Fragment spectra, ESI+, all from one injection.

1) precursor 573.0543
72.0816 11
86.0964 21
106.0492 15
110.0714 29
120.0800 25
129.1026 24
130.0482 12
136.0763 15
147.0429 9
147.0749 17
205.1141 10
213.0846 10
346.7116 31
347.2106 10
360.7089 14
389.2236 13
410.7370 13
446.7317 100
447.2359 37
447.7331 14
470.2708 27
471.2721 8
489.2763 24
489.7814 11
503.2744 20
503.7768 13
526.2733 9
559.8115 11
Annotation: Fragments with one fitting formula: 136.0763 C8H10NO+, 129.1026 C6H13N2O+, 110.0714 C5H8N3+, 86.0964 C5H12N+. Possible markers: 136.0763 (tyrosine immonium), 110.0714 (histidine immonium), 86.0964 (leucine or isoleucine immonium). RT 244 s.

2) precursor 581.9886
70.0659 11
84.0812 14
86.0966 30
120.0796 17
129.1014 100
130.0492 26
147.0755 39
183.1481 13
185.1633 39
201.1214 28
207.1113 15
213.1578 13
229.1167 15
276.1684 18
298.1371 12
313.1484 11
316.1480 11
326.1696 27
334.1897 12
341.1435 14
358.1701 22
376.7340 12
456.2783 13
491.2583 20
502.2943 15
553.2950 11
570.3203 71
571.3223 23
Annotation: Fragments with one fitting formula: 86.0966 C5H12N+, 84.0812 C5H10N+. Possible markers: 86.0966 (leucine or isoleucine immonium). RT 241 s.

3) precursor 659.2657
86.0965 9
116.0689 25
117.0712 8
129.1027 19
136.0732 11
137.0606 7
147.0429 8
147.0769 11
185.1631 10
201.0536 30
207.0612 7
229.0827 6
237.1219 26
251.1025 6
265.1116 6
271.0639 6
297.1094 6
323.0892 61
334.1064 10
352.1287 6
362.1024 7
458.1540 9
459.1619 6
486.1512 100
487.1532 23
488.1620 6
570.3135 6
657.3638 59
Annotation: Fragments with one fitting formula: 147.0769 C5H11N2O3+, 129.1027 C6H13N2O+, 86.0965 C5H12N+. RT 241 s.

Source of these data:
Source given for the study: food metagenome
Acquired on: maXis
Preparation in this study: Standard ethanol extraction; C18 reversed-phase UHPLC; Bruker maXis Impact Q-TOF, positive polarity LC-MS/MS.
Extract: ethanol
Method: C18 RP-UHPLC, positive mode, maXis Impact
Title: GFOP - Food - Plate12 fruit vegetable
Keywords: Global FoodOmics, food, fruit, vegetable, GFOP, metabolome
Repository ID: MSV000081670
